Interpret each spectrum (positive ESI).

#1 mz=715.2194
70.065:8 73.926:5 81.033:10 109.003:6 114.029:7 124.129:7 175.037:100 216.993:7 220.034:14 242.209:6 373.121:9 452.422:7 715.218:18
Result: C33H40NaO16+; most likely C33H40O16 as [M+Na]+. No structure assigned. Another ion of the same compound would help confirm this. (p = 0.79). Retention 167 s.
Peak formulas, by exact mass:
715.218 C33H40NaO16+ (precursor)
220.034 C9H9NaO5+•
175.037 C8H8NaO3+
81.033 C5H5O+

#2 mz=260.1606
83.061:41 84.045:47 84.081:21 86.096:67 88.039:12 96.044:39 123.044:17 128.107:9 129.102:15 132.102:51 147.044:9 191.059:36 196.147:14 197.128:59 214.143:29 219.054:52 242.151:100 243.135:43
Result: C11H22N3O4+; most likely C11H21N3O4 as [M+H]+. No structure assigned. Class: Carboxylic acids and derivatives. (p = 0.94). Retention 33 s.
Peak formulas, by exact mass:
243.135 C11H19N2O4+
197.128 C10H17N2O2+
132.102 C6H14NO2+
129.102 C6H13N2O+
128.107 C7H14NO+
123.044 C7H7O2+
96.044 C5H6NO+
88.039 C3H6NO2+
86.096 C5H12N+
84.081 C5H10N+
84.045 C4H6NO+
83.061 C4H7N2+

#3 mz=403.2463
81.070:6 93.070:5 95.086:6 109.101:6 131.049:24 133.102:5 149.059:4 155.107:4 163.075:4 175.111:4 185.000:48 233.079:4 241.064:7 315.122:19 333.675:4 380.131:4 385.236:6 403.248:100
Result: Losses from the precursor: H2O to 385.236. Small ions: 155.107 C9H15O2+, 133.102 C10H13+, 109.101 C8H13+, 95.086 C7H11+, 93.070 C7H9+, 81.070 C6H9+. Retention 260 s.

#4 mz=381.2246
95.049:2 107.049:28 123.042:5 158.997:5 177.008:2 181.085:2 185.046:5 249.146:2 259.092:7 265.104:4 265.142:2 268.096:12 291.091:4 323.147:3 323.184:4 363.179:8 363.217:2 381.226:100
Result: Best ion formula, uncertain: C19H34NaO6+. This scan alone may not settle the call. (p = 0.77). Retention 180 s.
Peak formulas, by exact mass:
381.226 C19H34NaO6+ (precursor)
323.184 C16H28NaO5+
323.147 C15H24NaO6+
265.142 C13H22NaO4+
265.104 C12H18NaO5+
249.146 C13H22NaO3+
123.042 C5H8NaO2+
107.049 C7H7O+
95.049 C6H7O+

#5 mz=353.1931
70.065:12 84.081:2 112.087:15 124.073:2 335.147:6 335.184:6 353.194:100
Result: Small ions: 112.087 C5H10N3+, 84.081 C5H10N+, 70.065 C4H8N+. Often a marker: 70.065 (proline immonium); isomers are possible. Retention 134 s.

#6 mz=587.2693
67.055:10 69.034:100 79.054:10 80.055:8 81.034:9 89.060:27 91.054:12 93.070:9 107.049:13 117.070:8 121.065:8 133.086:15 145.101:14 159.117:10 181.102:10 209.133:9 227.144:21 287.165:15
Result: C28H43O13+; most likely C28H42O13 as [M+H]+. No structure assigned. (p = 0.84). Retention 225 s.
Peak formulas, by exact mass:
287.165 C18H23O3+
227.144 C16H19O+
209.133 C16H17+
181.102 C14H13+
159.117 C12H15+
145.101 C11H13+
133.086 C6H13O3+
121.065 C8H9O+
117.070 C9H9+
107.049 C7H7O+
93.070 C7H9+
91.054 C7H7+
89.060 C4H9O2+
81.034 C5H5O+
79.054 C6H7+
69.034 C4H5O+
67.055 C5H7+

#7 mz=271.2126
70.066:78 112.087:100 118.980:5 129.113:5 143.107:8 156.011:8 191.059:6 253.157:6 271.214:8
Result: Candidate ion formulas, none certain: C13H27N4O2+ (score 0.53, explains 64%). The first would be C13H26N4O2 as [M+H]+. Under C13H27N4O2+: main product ions: 143.107 C8H15O2+, 129.113 C5H13N4+, 112.087 C5H10N3+, 70.066 C4H8N+. Retention 42 s.

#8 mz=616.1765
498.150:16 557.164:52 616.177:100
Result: Candidate ion formulas, none certain: C24H36NNaO14P+ (score 0.19, explains 100%). Retention 279 s.

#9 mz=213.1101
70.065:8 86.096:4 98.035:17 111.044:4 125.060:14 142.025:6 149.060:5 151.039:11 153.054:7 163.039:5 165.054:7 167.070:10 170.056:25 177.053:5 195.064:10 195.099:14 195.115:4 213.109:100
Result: Losses from the precursor: H2O to 195.099. Small ions: 170.056 C6H8N3O3+, 98.035 C3H4N3O+, 70.065 C4H8N+. Often a marker: 70.065 (proline immonium); isomers are possible. Retention 37 s.

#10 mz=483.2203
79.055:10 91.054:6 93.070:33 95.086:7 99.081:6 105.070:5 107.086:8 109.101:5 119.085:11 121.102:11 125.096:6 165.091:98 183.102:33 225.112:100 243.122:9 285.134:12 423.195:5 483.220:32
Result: Best ion formula, uncertain: C22H36NaO10+. Another ion of the same compound would help confirm this. (p = 0.58). Retention 284 s.
Peak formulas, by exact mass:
483.220 C22H36NaO10+ (precursor)
285.134 C14H21O6+
243.122 C12H19O5+
225.112 C12H17O4+
183.102 C10H15O3+
165.091 C10H13O2+
125.096 C8H13O+
121.102 C9H13+
119.085 C9H11+
109.101 C8H13+
107.086 C8H11+
105.070 C8H9+
99.081 C6H11O+
95.086 C7H11+
93.070 C7H9+
91.054 C7H7+
79.055 C6H7+

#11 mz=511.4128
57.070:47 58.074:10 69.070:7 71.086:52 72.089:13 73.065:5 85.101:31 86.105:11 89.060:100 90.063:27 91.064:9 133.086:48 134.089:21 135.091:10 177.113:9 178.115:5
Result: Small ions: 133.086 C6H13O3+, 89.060 C4H9O2+, 85.101 C6H13+, 73.065 C4H9O+, 71.086 C5H11+, 69.070 C5H9+, 57.070 C4H9+. Often a marker: 133.086 (polyethylene glycol unit), 89.060 (polyethylene glycol unit); isomers are possible. Retention 351 s.

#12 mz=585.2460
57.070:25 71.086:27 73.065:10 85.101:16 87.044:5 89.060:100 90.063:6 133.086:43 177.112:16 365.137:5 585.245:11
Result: Small ions: 133.086 C6H13O3+, 89.060 C4H9O2+, 85.101 C6H13+, 73.065 C4H9O+, 71.086 C5H11+, 57.070 C4H9+. Often a marker: 133.086 (polyethylene glycol unit), 89.060 (polyethylene glycol unit); isomers are possible. Candidate ion formulas, none certain: C33H38NaO8+ (score 0.20, explains 88%); C35H37O8+ (score 0.08, explains 88%). Retention 384 s.

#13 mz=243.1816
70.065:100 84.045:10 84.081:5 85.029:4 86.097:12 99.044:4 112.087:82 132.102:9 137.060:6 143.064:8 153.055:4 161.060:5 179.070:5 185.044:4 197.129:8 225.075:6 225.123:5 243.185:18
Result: Small ions: 132.102 C6H14NO2+, 112.087 C5H10N3+, 86.097 C5H12N+, 84.081 C5H10N+, 84.045 C4H6NO+, 70.065 C4H8N+. Often a marker: 70.065 (proline immonium); isomers are possible. Candidate ion formulas, none certain: C11H23N4O2+ (score 0.34, explains 70%). Retention 30 s.

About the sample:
Organism: Homo sapiens
Acquired on: Q Exactive
Study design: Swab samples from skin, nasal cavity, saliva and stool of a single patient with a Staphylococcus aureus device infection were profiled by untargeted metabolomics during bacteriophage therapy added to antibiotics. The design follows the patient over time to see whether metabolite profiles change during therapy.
Material: skin swab
Method: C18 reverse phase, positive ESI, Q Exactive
Time: day 12
Treatment: bacteriophage therapy with antibiotics
Clinical group: Staphylococcus aureus device infection
Extract: ethanol-water (1:1)
Data set: Bacteriophage
Keywords: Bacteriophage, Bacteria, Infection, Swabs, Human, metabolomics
